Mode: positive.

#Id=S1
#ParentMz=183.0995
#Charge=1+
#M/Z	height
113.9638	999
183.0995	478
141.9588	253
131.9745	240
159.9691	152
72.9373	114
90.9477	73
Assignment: Reads as inorganic or metal-containing ion. It comes off at 53 s.

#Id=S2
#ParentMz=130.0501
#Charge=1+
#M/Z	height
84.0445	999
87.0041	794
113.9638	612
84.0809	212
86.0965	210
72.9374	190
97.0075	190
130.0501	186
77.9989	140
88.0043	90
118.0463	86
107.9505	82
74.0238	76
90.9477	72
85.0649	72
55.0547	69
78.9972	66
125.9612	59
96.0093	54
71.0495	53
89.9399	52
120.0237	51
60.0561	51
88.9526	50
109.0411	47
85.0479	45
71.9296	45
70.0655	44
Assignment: C5H8NO3+; most likely C5H7NO3 as [M+H]+. No structure assigned. Some main peaks are unassigned, so the spectrum may be mixed. It comes off at 56 s.

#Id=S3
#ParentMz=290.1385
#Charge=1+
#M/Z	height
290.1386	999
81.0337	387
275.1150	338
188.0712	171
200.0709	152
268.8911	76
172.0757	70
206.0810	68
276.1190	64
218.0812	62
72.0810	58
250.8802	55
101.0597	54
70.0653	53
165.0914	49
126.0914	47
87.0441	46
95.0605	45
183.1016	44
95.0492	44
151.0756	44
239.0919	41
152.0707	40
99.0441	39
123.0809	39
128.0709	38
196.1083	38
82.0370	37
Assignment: The ion is C16H20NO4+. A better scan would help confirm this. It comes off at 56 s.
Annotated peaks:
- 70.0653: C4H8N+
- 72.0810: C4H10N+
- 81.0337: C5H5O+
- 87.0441: C4H7O2+
- 95.0492: C6H7O+
- 99.0441: C5H7O2+
- 101.0597: C5H9O2+
- 123.0809: C8H11O+
- 126.0914: C7H12NO+
- 128.0709: C6H10NO2+
- 151.0756: C9H11O2+
- 152.0707: C8H10NO2+
- 165.0914: C10H13O2+
- 172.0757: C11H10NO+
- 183.1016: C10H15O3+
- 188.0712: C11H10NO2+
- 200.0709: C12H10NO2+ loss of C4H10O2
- 206.0810: C11H12NO3+ loss of C5H8O
- 218.0812: C12H12NO3+ loss of C4H8O
- 275.1150: C15H17NO4+•
- 290.1386: C16H20NO4+ (precursor)

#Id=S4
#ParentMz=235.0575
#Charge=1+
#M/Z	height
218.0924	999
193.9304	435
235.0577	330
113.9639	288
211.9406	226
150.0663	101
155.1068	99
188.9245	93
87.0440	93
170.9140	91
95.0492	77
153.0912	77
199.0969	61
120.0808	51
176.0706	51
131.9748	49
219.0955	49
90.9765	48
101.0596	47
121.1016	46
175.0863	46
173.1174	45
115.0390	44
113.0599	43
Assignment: Reads as inorganic or metal-containing ion. A better scan would help confirm this. It comes off at 57 s.

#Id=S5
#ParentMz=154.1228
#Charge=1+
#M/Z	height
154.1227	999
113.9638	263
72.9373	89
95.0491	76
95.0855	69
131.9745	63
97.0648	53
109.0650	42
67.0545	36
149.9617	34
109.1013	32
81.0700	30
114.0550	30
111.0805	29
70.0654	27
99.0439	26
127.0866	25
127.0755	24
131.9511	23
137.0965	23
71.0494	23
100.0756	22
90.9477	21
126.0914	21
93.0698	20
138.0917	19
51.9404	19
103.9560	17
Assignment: Tentative composition C9H16NO+. Possibly formed in the source. It comes off at 57 s.

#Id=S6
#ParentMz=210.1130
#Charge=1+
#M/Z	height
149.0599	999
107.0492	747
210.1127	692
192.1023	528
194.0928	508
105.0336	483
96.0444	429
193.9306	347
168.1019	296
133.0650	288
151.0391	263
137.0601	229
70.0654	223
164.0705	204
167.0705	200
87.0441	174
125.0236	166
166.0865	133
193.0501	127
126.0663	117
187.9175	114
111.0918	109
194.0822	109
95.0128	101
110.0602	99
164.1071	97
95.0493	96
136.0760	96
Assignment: Tentative composition C11H16NO3+. A better scan would help confirm this. It comes off at 58 s.
Annotated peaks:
- 70.0654: C4H8N+
- 87.0441: C4H7O2+
- 95.0128: C5H3O2+
- 95.0493: C6H7O+
- 96.0444: C5H6NO+
- 105.0336: C7H5O+
- 107.0492: C7H7O+
- 110.0602: C6H8NO+
- 125.0236: C6H5O3+ loss of C5H11N
- 133.0650: C9H9O+ loss of C2H7NO2
- 136.0760: C8H10NO+ loss of C3H6O2
- 137.0601: C8H9O2+ loss of C3H7NO
- 149.0599: C9H9O2+ loss of C2H7NO
- 151.0391: C8H7O3+ loss of C3H9N
- 164.0705: C9H10NO2+ loss of C2H6O
- 164.1071: C10H14NO+ loss of CH2O2
- 166.0865: C9H12NO2+ loss of C2H4O
- 167.0705: C9H11O3+ loss of C2H5N
- 168.1019: C9H14NO2+ loss of C2H2O
- 192.1023: C11H14NO2+ loss of H2O
- 194.0822: C10H12NO3+ loss of CH4
- 210.1127: C11H16NO3+ (precursor)

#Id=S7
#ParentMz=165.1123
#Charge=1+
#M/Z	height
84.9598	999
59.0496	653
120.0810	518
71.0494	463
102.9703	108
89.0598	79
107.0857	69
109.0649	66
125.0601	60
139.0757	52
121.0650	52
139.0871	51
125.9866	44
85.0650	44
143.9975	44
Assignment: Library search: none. No confident formula. Small ions: 120.0810 C8H10N+, 89.0598 C4H9O2+, 59.0496 C3H7O+. Commonly read as 120.0810 (phenylalanine immonium), though other structures fit. It comes off at 58 s.

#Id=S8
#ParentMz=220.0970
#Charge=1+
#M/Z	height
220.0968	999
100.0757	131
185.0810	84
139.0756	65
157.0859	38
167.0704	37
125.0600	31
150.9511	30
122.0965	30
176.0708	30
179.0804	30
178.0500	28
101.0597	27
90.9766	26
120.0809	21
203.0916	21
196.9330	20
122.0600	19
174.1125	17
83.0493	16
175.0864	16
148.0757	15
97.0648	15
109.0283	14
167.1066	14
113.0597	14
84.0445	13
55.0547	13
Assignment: Tentative composition C12H14NO3+. It comes off at 58 s.
Annotated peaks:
- 55.0547: C4H7+
- 83.0493: C5H7O+
- 84.0445: C4H6NO+
- 97.0648: C6H9O+
- 100.0757: C5H10NO+
- 101.0597: C5H9O2+
- 109.0283: C6H5O2+
- 113.0597: C6H9O2+
- 120.0809: C8H10N+
- 122.0600: C7H8NO+ loss of C5H6O2
- 122.0965: C8H12N+ loss of C4H2O3
- 125.0600: C7H9O2+ loss of C5H5NO
- 139.0756: C8H11O2+ loss of C4H3NO
- 148.0757: C9H10NO+ loss of C3H4O2
- 167.0704: C9H11O3+ loss of C3H3N
- 176.0708: C10H10NO2+ loss of C2H4O
- 178.0500: C9H8NO3+ loss of C3H6
- 220.0968: C12H14NO3+ (precursor)
